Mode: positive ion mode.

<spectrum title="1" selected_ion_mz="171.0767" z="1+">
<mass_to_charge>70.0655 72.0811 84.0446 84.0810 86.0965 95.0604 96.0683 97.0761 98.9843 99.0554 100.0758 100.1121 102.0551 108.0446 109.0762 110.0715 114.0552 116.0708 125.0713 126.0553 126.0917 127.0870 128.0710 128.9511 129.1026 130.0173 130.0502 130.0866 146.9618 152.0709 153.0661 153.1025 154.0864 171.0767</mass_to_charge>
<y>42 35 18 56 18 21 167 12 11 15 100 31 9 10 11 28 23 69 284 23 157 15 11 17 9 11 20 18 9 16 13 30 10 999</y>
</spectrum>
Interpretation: Tentatively 1-methyl-5-imidazolelactic acid, Cn1cncc1CC(O)C(=O)O (C7H10N2O3, [M+H]+). Confidence 0.61. Observed at 16 s.
Candidates for C7H10N2O3 [M+H]+, with the chance of each: 1-methyl-5-imidazolelactic acid, Cn1cncc1CC(O)C(=O)O: 0.61; something else: 0.39
Peak assignments: 171.0767 C7H11N2O3+ precursor; 153.0661 C7H9N2O2+ (loss of H2O); 130.0502 C5H8NO3+ (loss of C2H3N); 127.0870 C6H11N2O+ (loss of CO2); 126.0553 C6H8NO2+ (loss of CH3NO); 125.0713 C6H9N2O+ (loss of CH2O2); 116.0708 C5H10NO2+ (loss of C2HNO); 114.0552 C5H8NO2+ (loss of C2H3NO); 100.0758 C5H10NO+ (loss of C2HNO2); 99.0554 C4H7N2O+ (loss of C3H4O2); 97.0761 C5H9N2+ (loss of C2H2O3); 95.0604 C5H7N2+ (loss of C2H4O3); 84.0810 C5H10N+ (loss of C2HNO3); 84.0446 C4H6NO+ (loss of C3H5NO2); 72.0811 C4H10N+ (loss of C3HNO3); 70.0655 C4H8N+ (loss of C3H3NO3)

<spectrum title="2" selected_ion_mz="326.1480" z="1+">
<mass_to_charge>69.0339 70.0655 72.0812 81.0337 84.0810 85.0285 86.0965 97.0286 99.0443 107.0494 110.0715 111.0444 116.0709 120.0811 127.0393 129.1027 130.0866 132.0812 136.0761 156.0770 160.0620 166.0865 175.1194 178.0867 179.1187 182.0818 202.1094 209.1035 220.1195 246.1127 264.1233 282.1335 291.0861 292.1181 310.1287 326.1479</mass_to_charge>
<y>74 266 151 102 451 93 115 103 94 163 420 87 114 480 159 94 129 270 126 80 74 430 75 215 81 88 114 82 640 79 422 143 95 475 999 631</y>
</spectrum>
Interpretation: Ion C13H25KN3O4+, likely [M+K]+ of C13H25N3O4; structure open. This ion alone may not settle the call. Confidence 0.89. Observed at 28 s.
Peak assignments: 326.1479 C13H25KN3O4+ precursor; 292.1181 C13H21KN2O3+•; 182.0818 C9H12NO3+ (loss of C4H13KN2O); 179.1187 C10H15N2O+ (loss of C3H10KNO3); 178.0867 C10H12NO2+ (loss of C3H13KN2O2); 166.0865 C9H12NO2+ (loss of C4H13KN2O2); 156.0770 C6H10N3O2+ (loss of C7H15KO2); 136.0761 C8H10NO+ (loss of C5H15KN2O3); 132.0812 C9H10N+ (loss of C4H15KN2O4); 130.0866 C6H12NO2+ (loss of C7H13KN2O2); 129.1027 C6H13N2O+ (loss of C7H12KNO3); 127.0393 C6H7O3+ (loss of C7H18KN3O); 120.0811 C8H10N+; 116.0709 C5H10NO2+; 111.0444 C6H7O2+; 110.0715 C5H8N3+; 107.0494 C7H7O+; 99.0443 C5H7O2+; 97.0286 C5H5O2+; 86.0965 C5H12N+; 85.0285 C4H5O2+; 84.0810 C5H10N+; 81.0337 C5H5O+; 72.0812 C4H10N+; 70.0655 C4H8N+; 69.0339 C4H5O+

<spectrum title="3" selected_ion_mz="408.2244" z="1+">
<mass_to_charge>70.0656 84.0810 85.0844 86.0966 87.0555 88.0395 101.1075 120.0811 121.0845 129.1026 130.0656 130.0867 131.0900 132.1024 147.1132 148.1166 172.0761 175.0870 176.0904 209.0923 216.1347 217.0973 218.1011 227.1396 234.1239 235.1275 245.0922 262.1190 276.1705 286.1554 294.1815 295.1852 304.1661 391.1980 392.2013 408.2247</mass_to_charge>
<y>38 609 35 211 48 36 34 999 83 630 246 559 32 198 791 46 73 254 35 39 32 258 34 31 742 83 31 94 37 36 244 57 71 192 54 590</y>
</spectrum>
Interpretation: [M+H]+ of C19H29N5O5; a weak lead is asparagylphenylalanyllysine, NCCCCC(NC(=O)C(Cc1ccccc1)NC(=O)C(N)CC(N)=O)C(=O)O or something close to it. Class: Polypeptides. Confidence 0.63. Observed at 21 s.
Candidates for C19H29N5O5 [M+H]+, with the chance of each: asparagylphenylalanyllysine, NCCCCC(NC(=O)C(Cc1ccccc1)NC(=O)C(N)CC(N)=O)C(=O)O: 0.63; something else: 0.37
Peak assignments: 408.2247 C19H30N5O5+ precursor; 391.1980 C19H27N4O5+ (loss of NH3); 304.1661 C16H22N3O3+ (loss of C3H8N2O2); 294.1815 C15H24N3O3+ (loss of C4H6N2O2); 262.1190 C13H16N3O3+ (loss of C6H14N2O2); 234.1239 C12H16N3O2+ (loss of C7H14N2O3); 217.0973 C12H13N2O2+ (loss of C7H17N3O3); 175.0870 C10H11N2O+; 172.0761 C11H10NO+; 147.1132 C6H15N2O2+; 132.1024 C6H14NO2+; 130.0867 C6H12NO2+; 130.0656 C9H8N+; 129.1026 C6H13N2O+; 120.0811 C8H10N+; 87.0555 C3H7N2O+; 86.0966 C5H12N+; 84.0810 C5H10N+

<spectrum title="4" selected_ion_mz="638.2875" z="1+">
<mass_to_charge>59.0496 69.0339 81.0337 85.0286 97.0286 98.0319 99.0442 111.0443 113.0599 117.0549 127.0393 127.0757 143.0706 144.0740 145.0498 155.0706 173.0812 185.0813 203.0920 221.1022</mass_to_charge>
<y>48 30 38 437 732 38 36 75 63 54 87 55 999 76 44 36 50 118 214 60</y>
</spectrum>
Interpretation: Ion C24H48NO18+, likely [M+NH4]+ of C24H44O18; structure open. Class: Organooxygen compounds. Confidence 0.89. Observed at 24 s.
Peak assignments: 221.1022 C9H17O6+; 203.0920 C9H15O5+; 185.0813 C9H13O4+; 173.0812 C8H13O4+; 145.0498 C6H9O4+; 143.0706 C7H11O3+; 127.0757 C7H11O2+; 127.0393 C6H7O3+; 117.0549 C5H9O3+; 113.0599 C6H9O2+; 111.0443 C6H7O2+; 97.0286 C5H5O2+; 85.0286 C4H5O2+; 59.0496 C3H7O+

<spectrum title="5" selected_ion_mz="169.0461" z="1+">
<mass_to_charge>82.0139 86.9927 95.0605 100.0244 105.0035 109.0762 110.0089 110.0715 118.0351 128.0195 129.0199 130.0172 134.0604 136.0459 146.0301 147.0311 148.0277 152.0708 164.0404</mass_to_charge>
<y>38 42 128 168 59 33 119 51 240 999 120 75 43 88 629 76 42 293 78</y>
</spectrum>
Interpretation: Reads as magnesium adduct ion (MgC5H9N2O3+). This scan alone may not settle the call. Confidence 0.91. Observed at 13 s.

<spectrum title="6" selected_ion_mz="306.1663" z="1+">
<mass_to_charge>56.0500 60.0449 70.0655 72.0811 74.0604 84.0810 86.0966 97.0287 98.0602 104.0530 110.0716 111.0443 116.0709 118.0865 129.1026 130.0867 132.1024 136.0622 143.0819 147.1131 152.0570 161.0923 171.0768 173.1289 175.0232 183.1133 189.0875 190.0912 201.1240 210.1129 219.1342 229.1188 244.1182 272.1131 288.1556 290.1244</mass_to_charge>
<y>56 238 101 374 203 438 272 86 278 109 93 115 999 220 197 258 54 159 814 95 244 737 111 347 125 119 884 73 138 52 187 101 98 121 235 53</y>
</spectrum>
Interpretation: [M+H]+ of C12H23N3O6; a weak lead is Ser-Thr-Val, CC(C)C(NC(=O)C(NC(=O)C(N)CO)C(C)O)C(=O)O or something close to it. Confidence 0.51. Observed at 24 s.
Candidates for C12H23N3O6 [M+H]+, with the chance of each: Ser-Thr-Val, CC(C)C(NC(=O)C(NC(=O)C(N)CO)C(C)O)C(=O)O: 0.36; something else: 0.64
Peak assignments: 288.1556 C12H22N3O5+ (loss of H2O); 244.1182 C11H18NO5+ (loss of CH6N2O); 229.1188 C10H17N2O4+ (loss of C2H7NO2); 219.1342 C9H19N2O4+ (loss of C3H5NO2); 210.1129 C11H16NO3+ (loss of CH8N2O3); 201.1240 C9H17N2O3+ (loss of C3H7NO3); 189.0875 C7H13N2O4+ (loss of C5H11NO2); 183.1133 C9H15N2O2+ (loss of C3H9NO4); 173.1289 C8H17N2O2+ (loss of C4H7NO4); 171.0768 C7H11N2O3+ (loss of C5H13NO3); 161.0923 C6H13N2O3+ (loss of C6H11NO3); 147.1131 C6H15N2O2+ (loss of C6H9NO4); 143.0819 C6H11N2O2+ (loss of C6H13NO4); 132.1024 C6H14NO2+ (loss of C6H10N2O4); 130.0867 C6H12NO2+ (loss of C6H12N2O4); 129.1026 C6H13N2O+ (loss of C6H11NO5); 118.0865 C5H12NO2+ (loss of C7H12N2O4); 116.0709 C5H10NO2+ (loss of C7H14N2O4); 111.0443 C6H7O2+ (loss of C6H17N3O4); 110.0716 C5H8N3+ (loss of C7H16O6); 98.0602 C5H8NO+; 97.0287 C5H5O2+; 86.0966 C5H12N+; 84.0810 C5H10N+; 74.0604 C3H8NO+; 72.0811 C4H10N+; 70.0655 C4H8N+; 60.0449 C2H6NO+; 56.0500 C3H6N+

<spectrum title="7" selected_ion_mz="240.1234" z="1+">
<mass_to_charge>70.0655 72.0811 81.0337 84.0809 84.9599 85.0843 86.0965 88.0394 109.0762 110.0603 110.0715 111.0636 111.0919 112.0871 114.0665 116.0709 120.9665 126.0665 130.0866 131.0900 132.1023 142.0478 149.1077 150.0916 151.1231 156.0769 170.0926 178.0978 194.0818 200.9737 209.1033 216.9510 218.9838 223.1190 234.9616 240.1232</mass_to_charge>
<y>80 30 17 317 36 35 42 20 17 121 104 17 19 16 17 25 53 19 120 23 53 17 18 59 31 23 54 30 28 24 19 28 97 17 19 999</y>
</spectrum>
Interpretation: Tentative composition C12H18NO4+. Confidence 0.72. Observed at 15 s.
Peak assignments: 240.1232 C12H18NO4+ precursor; 194.0818 C10H12NO3+ (loss of C2H6O); 150.0916 C9H12NO+ (loss of C3H6O3); 132.1023 C6H14NO2+ (loss of C6H4O2); 130.0866 C6H12NO2+ (loss of C6H6O2); 116.0709 C5H10NO2+ (loss of C7H8O2); 110.0603 C6H8NO+ (loss of C6H10O3); 88.0394 C3H6NO2+ (loss of C9H12O2); 86.0965 C5H12N+ (loss of C7H6O4); 84.0809 C5H10N+ (loss of C7H8O4); 81.0337 C5H5O+ (loss of C7H13NO3); 72.0811 C4H10N+ (loss of C8H8O4); 70.0655 C4H8N+ (loss of C8H10O4)

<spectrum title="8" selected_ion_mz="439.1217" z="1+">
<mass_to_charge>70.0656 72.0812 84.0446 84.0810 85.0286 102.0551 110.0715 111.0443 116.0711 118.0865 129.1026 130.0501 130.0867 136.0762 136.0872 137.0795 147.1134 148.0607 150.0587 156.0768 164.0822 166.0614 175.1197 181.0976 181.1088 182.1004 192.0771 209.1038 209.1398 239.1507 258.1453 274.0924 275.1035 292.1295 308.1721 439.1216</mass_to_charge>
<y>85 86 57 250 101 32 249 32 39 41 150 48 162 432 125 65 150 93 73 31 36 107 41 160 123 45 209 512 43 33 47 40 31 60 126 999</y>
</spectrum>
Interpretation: Tentative formulas, best first: C16H19N6O9+, score 0.57. The first would be C16H18N6O9 as [M+H]+. Under C16H19N6O9+: fragments: 292.1295 C14H18N3O4+, 275.1035 C14H15N2O4+, 274.0924 C11H16NO7+, 209.1038 C9H13N4O2+, 192.0771 C9H10N3O2+, 181.1088 C8H13N4O+, 181.0976 C9H13N2O2+, 166.0614 C7H8N3O2+, 164.0822 C8H10N3O+, 156.0768 C6H10N3O2+, 148.0607 C5H10NO4+, 136.0872 C7H10N3+, 136.0762 C8H10NO+, 130.0867 C6H12NO2+, 130.0501 C5H8NO3+, 129.1026 C6H13N2O+, 118.0865 C5H12NO2+, 116.0711 C5H10NO2+, 111.0443 C6H7O2+, 110.0715 C5H8N3+, 102.0551 C4H8NO2+, 85.0286 C4H5O2+, 84.0810 C5H10N+, 84.0446 C4H6NO+, 72.0812 C4H10N+, 70.0656 C4H8N+. Observed at 17 s.

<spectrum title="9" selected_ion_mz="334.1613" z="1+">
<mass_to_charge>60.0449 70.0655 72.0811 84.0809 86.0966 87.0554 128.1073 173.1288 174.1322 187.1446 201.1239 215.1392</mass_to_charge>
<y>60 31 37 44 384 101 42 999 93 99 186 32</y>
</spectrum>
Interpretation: Ion C13H24N3O7+, likely [M+H]+ of C13H23N3O7; structure open. Class: Polypeptides. Confidence 0.98. Observed at 29 s.
Candidates for C13H23N3O7 [M+H]+, with the chance of each: Ser-Leu-Asp, CC(C)CC(NC(=O)C(N)CO)C(=O)NC(CC(=O)O)C(=O)O: 0.11; Ser-Ile-Asp, CCC(C)C(NC(=O)C(N)CO)C(=O)NC(CC(=O)O)C(=O)O: 0.03; something else: 0.86
Peak assignments: 201.1239 C9H17N2O3+ (loss of C4H7NO4); 187.1446 C9H19N2O2+ (loss of C4H5NO5); 173.1288 C8H17N2O2+ (loss of C5H7NO5); 128.1073 C7H14NO+; 87.0554 C3H7N2O+; 86.0966 C5H12N+; 84.0809 C5H10N+; 60.0449 C2H6NO+

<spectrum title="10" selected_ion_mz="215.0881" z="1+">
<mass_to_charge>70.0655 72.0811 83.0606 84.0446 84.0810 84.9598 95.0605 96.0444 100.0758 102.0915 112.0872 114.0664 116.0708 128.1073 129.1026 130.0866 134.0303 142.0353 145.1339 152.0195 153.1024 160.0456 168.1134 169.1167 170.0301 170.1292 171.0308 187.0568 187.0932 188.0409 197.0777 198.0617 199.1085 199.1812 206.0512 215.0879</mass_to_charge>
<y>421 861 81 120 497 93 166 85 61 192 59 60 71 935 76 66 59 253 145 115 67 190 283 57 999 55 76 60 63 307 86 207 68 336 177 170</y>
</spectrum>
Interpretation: Mass differences fit NH3 to 198.0617, C2H7N to 170.0301. Fragments with one fitting formula: 114.0664 C4H8N3O+. Observed at 14 s.

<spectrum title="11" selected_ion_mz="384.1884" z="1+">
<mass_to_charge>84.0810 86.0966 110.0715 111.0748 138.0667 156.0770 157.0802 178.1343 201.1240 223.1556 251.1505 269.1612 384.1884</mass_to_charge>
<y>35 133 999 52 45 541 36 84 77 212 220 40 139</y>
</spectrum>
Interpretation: [M+H]+ of C16H25N5O6; a weak lead is CC(C)CC(NC(=O)C(N)Cc1cnc[nH]1)C(=O)NC(CC(=O)O)C(=O)O or something close to it. Confidence 0.52. Observed at 20 s.
Candidates for C16H25N5O6 [M+H]+, with the chance of each: CC(C)CC(NC(=O)C(N)Cc1cnc[nH]1)C(=O)NC(CC(=O)O)C(=O)O: 0.11; CCC(C)C(NC(=O)C(N)Cc1cnc[nH]1)C(=O)NC(CC(=O)O)C(=O)O: 0.06; something else: 0.83
Peak assignments: 384.1884 C16H26N5O6+ precursor; 251.1505 C12H19N4O2+ (loss of C4H7NO4); 223.1556 C11H19N4O+ (loss of C5H7NO5); 201.1240 C9H17N2O3+ (loss of C7H9N3O3); 178.1343 C10H16N3+; 156.0770 C6H10N3O2+; 138.0667 C6H8N3O+; 110.0715 C5H8N3+; 86.0966 C5H12N+

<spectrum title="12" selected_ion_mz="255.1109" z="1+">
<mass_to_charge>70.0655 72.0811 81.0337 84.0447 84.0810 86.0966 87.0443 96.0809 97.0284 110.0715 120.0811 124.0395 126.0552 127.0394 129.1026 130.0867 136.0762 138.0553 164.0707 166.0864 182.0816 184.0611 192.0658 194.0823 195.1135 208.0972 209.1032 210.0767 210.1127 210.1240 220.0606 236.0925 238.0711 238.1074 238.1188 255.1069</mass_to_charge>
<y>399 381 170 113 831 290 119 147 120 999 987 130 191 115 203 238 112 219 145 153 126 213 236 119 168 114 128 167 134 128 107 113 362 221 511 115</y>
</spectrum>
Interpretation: Ion C10H20KN2O3+, likely [M+K]+ of C10H20N2O3; structure open. This ion alone may not settle the call. Confidence 0.76. Observed at 27 s.
Peak assignments: 166.0864 C9H12NO2+ (loss of CH8KNO); 138.0553 C7H8NO2+ (loss of C3H12KNO); 136.0762 C8H10NO+ (loss of C2H10KNO2); 130.0867 C6H12NO2+ (loss of C4H8KNO); 129.1026 C6H13N2O+ (loss of C4H7KO2); 127.0394 C6H7O3+ (loss of C4H13KN2); 126.0552 C6H8NO2+ (loss of C4H12KNO); 124.0395 C6H6NO2+ (loss of C4H14KNO); 120.0811 C8H10N+ (loss of C2H10KNO3); 97.0284 C5H5O2+ (loss of C5H15KN2O); 96.0809 C6H10N+ (loss of C4H10KNO3); 87.0443 C4H7O2+ (loss of C6H13KN2O); 86.0966 C5H12N+ (loss of C5H8KNO3); 84.0810 C5H10N+ (loss of C5H10KNO3); 84.0447 C4H6NO+ (loss of C6H14KNO2); 81.0337 C5H5O+ (loss of C5H15KN2O2); 72.0811 C4H10N+ (loss of C6H10KNO3); 70.0655 C4H8N+ (loss of C6H12KNO3)

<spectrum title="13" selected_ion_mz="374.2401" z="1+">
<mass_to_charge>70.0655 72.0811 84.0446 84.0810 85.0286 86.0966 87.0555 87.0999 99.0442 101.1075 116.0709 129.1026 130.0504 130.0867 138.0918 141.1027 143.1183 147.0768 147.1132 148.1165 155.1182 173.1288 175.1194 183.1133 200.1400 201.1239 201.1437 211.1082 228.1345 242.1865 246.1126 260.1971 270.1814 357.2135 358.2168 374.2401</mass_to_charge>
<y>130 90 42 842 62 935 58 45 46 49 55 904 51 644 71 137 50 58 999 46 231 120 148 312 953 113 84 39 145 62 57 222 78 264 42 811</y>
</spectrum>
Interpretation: [M+H]+ of C16H31N5O5; a weak lead is asparagylleucyllysine, CC(C)CC(NC(=O)C(N)CC(N)=O)C(=O)NC(CCCCN)C(=O)O or something close to it. Class: Polypeptides. Confidence 0.51. Observed at 18 s.
Candidates for C16H31N5O5 [M+H]+, with the chance of each: asparagylleucyllysine, CC(C)CC(NC(=O)C(N)CC(N)=O)C(=O)NC(CCCCN)C(=O)O: 0.21; asparagylisoleucyllysine, CCC(C)C(NC(=O)C(N)CC(N)=O)C(=O)NC(CCCCN)C(=O)O: 0.07; something else: 0.72
Peak assignments: 374.2401 C16H32N5O5+ precursor; 357.2135 C16H29N4O5+ (loss of NH3); 270.1814 C13H24N3O3+ (loss of C3H8N2O2); 260.1971 C12H26N3O3+ (loss of C4H6N2O2); 242.1865 C12H24N3O2+ (loss of C4H8N2O3); 228.1345 C10H18N3O3+ (loss of C6H14N2O2); 201.1239 C9H17N2O3+ (loss of C7H15N3O2); 200.1400 C9H18N3O2+ (loss of C7H14N2O3); 183.1133 C9H15N2O2+ (loss of C7H17N3O3); 175.1194 C6H15N4O2+ (loss of C10H17NO3); 173.1288 C8H17N2O2+; 155.1182 C8H15N2O+; 147.1132 C6H15N2O2+; 147.0768 C5H11N2O3+; 143.1183 C7H15N2O+; 141.1027 C7H13N2O+; 138.0918 C8H12NO+; 130.0867 C6H12NO2+; 130.0504 C5H8NO3+; 129.1026 C6H13N2O+; 116.0709 C5H10NO2+; 101.1075 C5H13N2+; 99.0442 C5H7O2+; 87.0555 C3H7N2O+; 86.0966 C5H12N+; 85.0286 C4H5O2+; 84.0810 C5H10N+; 84.0446 C4H6NO+; 72.0811 C4H10N+; 70.0655 C4H8N+

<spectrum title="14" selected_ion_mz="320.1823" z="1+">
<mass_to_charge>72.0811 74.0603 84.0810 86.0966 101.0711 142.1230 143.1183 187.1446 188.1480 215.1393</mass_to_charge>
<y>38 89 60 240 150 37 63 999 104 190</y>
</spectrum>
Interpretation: Ion C13H26N3O6+, likely [M+H]+ of C13H25N3O6; structure open. Class: Polypeptides. Confidence 1.00. Observed at 24 s.
Candidates for C13H25N3O6 [M+H]+, with the chance of each: Thr-Leu-Ser, CC(C)CC(NC(=O)C(N)C(C)O)C(=O)NC(CO)C(=O)O: 0.06; Thr-Ile-Ser, CCC(C)C(NC(=O)C(N)C(C)O)C(=O)NC(CO)C(=O)O: 0.04; something else: 0.90
Peak assignments: 215.1393 C10H19N2O3+ (loss of C3H7NO3); 187.1446 C9H19N2O2+ (loss of C4H7NO4); 143.1183 C7H15N2O+ (loss of C6H11NO5); 101.0711 C4H9N2O+; 86.0966 C5H12N+; 84.0810 C5H10N+; 74.0603 C3H8NO+

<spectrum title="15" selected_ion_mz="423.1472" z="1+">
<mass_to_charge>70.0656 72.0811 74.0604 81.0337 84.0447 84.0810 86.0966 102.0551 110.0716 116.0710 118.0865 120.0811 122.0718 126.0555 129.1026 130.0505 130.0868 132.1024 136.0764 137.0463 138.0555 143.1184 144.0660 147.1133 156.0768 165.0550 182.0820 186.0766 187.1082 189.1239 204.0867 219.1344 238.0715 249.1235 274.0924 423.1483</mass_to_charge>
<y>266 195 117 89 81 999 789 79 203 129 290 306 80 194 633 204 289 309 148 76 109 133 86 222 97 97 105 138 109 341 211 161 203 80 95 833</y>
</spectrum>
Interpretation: Fragments with one fitting formula: 156.0768 C6H10N3O2+, 147.1133 C6H15N2O2+, 144.0660 C6H10NO3+, 143.1184 C7H15N2O+, 138.0555 C7H8NO2+, 137.0463 C5H5N4O+, 136.0764 C8H10NO+, 132.1024 C6H14NO2+, 130.0868 C6H12NO2+, 130.0505 C5H8NO3+, 129.1026 C6H13N2O+, 126.0555 C6H8NO2+, 122.0718 C6H8N3+, 120.0811 C8H10N+, 118.0865 C5H12NO2+, 116.0710 C5H10NO2+, 110.0716 C5H8N3+, 102.0551 C4H8NO2+, 86.0966 C5H12N+, 84.0810 C5H10N+, 84.0447 C4H6NO+, 81.0337 C5H5O+, 74.0604 C3H8NO+, 72.0811 C4H10N+, 70.0656 C4H8N+. Often a marker: 120.0811 (phenylalanine immonium), 110.0716 (histidine immonium), 86.0966 (leucine or isoleucine immonium); isomers are possible. Tentative formulas, best first: C13H23N6O10+, score 0.16. Observed at 19 s.

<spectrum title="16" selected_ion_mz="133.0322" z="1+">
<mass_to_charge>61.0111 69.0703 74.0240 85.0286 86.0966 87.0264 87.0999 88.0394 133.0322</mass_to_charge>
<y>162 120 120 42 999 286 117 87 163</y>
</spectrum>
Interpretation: Mass differences fit CH2O2 to 87.0264. Fragments with one fitting formula: 69.0703 C5H9+. Observed at 18 s.

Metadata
Organism: Homo sapiens
Instrument: Q Exactive
Study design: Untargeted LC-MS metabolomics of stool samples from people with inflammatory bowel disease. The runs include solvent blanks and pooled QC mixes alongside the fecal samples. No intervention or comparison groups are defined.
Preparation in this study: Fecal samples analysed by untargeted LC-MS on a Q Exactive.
Material: feces
Clinical group: inflammatory bowel disease
Title: IBD Stool Samples Metabolomics
Tags: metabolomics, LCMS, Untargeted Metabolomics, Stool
